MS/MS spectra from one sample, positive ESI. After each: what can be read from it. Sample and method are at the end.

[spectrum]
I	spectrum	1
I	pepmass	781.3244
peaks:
781.323 [100] (C36H54NaO17+ (precursor)); 779.426 [3]; 761.426 [2];
723.312 [6]; 722.308 [14]; 721.301 [37] (C34H50NaO15+ loss of C2H4O2);
663.291 [2]; 662.281 [6]; 661.281 [19];
602.264 [3]; 601.263 [6] (C30H42NaO11+); 541.243 [4];
481.230 [2]; 475.210 [2]; 421.203 [2];
399.223 [2] (C17H35O10+); 339.197 [6]; 279.174 [11];
215.129 [2] (C11H19O4+); 199.113 [2] (C14H15O+); 183.117 [2] (C14H15+);
167.088 [2]
Interpretation: Ion C36H54NaO17+, likely [M+Na]+ of C36H54O17; structure open. RT = 5.8 min

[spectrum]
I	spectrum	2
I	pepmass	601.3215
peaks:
601.318 [10] (C30H49O12+ (precursor)); 584.314 [19]; 583.310 [27] (C30H47O11+ loss of H2O);
565.308 [9] (C30H45O10+ loss of 2 H2O); 415.230 [12] (C21H35O8+); 414.218 [17];
413.216 [51] (C21H33O8+); 397.222 [43] (C21H33O7+); 395.209 [9] (C21H31O7+);
365.135 [35]; 261.108 [16]; 245.140 [10] (C12H21O5+);
243.121 [9] (C12H19O5+); 228.130 [13]; 227.128 [100] (C12H19O4+);
189.111 [24] (C9H17O4+); 187.096 [22] (C9H15O4+); 171.101 [40] (C9H15O3+);
169.087 [11] (C9H13O3+); 153.092 [30] (C9H13O2+); 125.096 [38] (C8H13O+);
123.081 [52] (C8H11O+)
Interpretation: Ion C30H49O12+, likely [M+H]+ of C30H48O12; structure open. RT = 5.7 min

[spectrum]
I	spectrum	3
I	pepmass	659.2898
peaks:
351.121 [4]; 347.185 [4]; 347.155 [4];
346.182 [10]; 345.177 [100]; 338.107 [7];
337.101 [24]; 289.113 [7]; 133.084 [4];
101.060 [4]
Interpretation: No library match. Candidate ion formulas, none certain: C31H47O15+ (90% of fragment height). RT = 6.5 min

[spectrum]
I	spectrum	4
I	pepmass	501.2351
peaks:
262.114 [15]; 261.110 [100] (C15H17O4+); 233.080 [9] (C13H13O4+);
227.128 [3]; 201.127 [6] (C14H17O+); 159.117 [4] (C12H15+);
143.087 [5] (C11H11+)
Interpretation: Ion formula probably C24H37O11+. Another ion of the same compound would help confirm this. RT = 5.1 min

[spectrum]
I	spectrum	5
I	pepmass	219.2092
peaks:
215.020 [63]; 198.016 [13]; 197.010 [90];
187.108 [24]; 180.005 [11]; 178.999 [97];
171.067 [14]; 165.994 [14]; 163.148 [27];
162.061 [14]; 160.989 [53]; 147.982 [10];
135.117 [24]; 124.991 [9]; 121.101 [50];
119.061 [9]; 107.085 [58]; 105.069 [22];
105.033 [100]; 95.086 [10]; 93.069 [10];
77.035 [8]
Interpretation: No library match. No formula scored well. Neutral losses: C4H8 to 163.148. RT = 6.3 min

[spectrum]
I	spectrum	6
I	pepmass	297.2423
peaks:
284.177 [6]; 197.133 [10]; 197.013 [9];
179.001 [8]; 169.101 [11]; 163.113 [7] (C11H15O+);
149.133 [10] (C11H17+); 147.117 [10] (C11H15+); 146.105 [13];
145.101 [100] (C11H13+); 143.086 [6] (C11H11+); 135.118 [13] (C10H15+);
131.085 [12] (C10H11+); 121.101 [14] (C9H13+); 119.087 [8] (C9H11+);
109.102 [8] (C8H13+); 107.086 [22] (C8H11+); 105.034 [7] (C7H5O+);
95.086 [13] (C7H11+); 93.070 [12] (C7H9+); 81.071 [10] (C6H9+);
79.055 [7] (C6H7+)
Interpretation: Ion formula probably C18H33O3+. A better scan would help confirm this. RT = 5.5 min

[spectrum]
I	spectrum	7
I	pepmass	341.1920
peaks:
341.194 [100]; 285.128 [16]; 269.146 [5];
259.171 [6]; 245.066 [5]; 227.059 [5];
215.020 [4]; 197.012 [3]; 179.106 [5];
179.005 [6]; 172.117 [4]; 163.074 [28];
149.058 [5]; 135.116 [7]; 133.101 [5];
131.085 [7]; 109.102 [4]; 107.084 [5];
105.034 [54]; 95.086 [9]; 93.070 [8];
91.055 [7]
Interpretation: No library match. No formula scored well. Neutral losses: C4H8 to 285.128. Low-mass fragments fit 109.102 C8H13+. RT = 5.9 min

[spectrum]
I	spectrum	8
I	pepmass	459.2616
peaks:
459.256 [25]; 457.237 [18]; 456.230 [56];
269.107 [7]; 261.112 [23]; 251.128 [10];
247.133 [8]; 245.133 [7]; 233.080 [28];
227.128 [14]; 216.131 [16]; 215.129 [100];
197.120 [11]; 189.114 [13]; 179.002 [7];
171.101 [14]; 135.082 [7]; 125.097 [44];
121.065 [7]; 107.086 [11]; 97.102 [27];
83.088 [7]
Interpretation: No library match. No formula scored well. Low-mass fragments fit 97.102 C7H13+. RT = 5.0 min

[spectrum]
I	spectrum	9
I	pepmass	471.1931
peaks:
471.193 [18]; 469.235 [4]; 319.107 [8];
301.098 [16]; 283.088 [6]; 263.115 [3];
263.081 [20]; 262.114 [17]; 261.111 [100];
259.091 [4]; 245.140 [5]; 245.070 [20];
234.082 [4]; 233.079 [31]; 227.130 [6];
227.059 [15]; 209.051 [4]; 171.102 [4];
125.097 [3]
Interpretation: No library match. Candidate ion formulas, none certain: C25H31N2O5S+ (97% of fragment height). RT = 5.0 min

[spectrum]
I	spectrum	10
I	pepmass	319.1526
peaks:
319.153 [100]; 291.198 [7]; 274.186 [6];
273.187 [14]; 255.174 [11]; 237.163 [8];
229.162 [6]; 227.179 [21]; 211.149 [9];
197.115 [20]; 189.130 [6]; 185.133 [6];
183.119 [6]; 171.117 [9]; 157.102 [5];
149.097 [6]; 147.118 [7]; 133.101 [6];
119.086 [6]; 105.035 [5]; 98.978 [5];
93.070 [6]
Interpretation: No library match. No formula scored well. Neutral losses: C6H10O5 to 157.102. RT = 5.1 min

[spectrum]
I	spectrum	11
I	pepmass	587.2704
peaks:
585.311 [18]; 585.262 [24]; 584.281 [22];
584.248 [24]; 347.182 [24] (C20H27O5+); 338.112 [17];
287.165 [24] (C18H23O3+); 261.108 [38]; 227.140 [100];
209.132 [22] (C16H17+); 185.136 [25]; 170.115 [24];
169.101 [79] (C13H13+); 163.112 [15] (C11H15O+); 157.100 [21] (C12H13+);
143.086 [36] (C11H11+); 129.070 [22] (C10H9+); 125.097 [19] (C8H13O+);
121.066 [16] (C8H9O+); 117.070 [23] (C9H9+); 105.070 [17] (C8H9+);
95.049 [29] (C6H7O+)
Interpretation: Ion C28H43O13+, likely [M+H]+ of C28H42O13; structure open. Another ion of the same compound would help confirm this. RT = 5.4 min

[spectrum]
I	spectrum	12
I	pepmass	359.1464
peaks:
150.062 [11]; 149.059 [100] (C9H9O2+ (*CCOC(=O)c1ccccc1)); 106.036 [3];
105.034 [33] (C7H5O+ benzoyl)
Interpretation: [M+H]+ of C20H22O6, probably Triethylene glycol dibenzoate, O=C(OCCOCCOCCOC(=O)c1ccccc1)c1ccccc1. RT = 6.1 min.
Structure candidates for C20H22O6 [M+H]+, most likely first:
Triethylene glycol dibenzoate, O=C(OCCOCCOCCOC(=O)c1ccccc1)c1ccccc1: 89%
not listed: 11%

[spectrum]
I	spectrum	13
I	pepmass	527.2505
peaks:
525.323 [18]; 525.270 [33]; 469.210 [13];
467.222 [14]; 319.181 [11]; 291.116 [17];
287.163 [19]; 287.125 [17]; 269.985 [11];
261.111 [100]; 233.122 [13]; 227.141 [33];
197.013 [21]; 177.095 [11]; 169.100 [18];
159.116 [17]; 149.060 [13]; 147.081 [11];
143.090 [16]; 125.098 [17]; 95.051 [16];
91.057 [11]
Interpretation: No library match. No formula scored well. Low-mass fragments fit 125.098 C8H13O+. RT = 5.4 min

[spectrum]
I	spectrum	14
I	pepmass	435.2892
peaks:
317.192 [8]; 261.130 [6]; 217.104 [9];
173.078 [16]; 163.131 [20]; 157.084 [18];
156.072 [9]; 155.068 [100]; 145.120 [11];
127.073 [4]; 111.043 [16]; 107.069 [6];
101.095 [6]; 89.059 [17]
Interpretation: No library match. No formula scored well. Low-mass fragments fit 107.069 C4H11O3+, 89.059 C4H9O2+. Possible markers: 89.059 (polyethylene glycol unit). RT = 6.7 min

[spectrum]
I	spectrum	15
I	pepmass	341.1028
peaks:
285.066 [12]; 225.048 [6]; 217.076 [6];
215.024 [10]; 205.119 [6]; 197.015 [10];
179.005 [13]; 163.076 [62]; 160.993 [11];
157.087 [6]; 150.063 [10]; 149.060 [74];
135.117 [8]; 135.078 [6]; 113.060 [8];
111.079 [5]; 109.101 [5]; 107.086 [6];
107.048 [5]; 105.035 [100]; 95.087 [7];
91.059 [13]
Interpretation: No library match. No formula scored well. Low-mass fragments fit 95.087 C7H11+. RT = 5.2 min

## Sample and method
Instrument: maXis
Study design: Test of swab sampling for the International Space Station project. Swabs were loaded at different dose levels and compared with transfer controls, plate blanks and pooled QC samples.
Material: swab
Title: International Space Station Swab Testing - Maxis
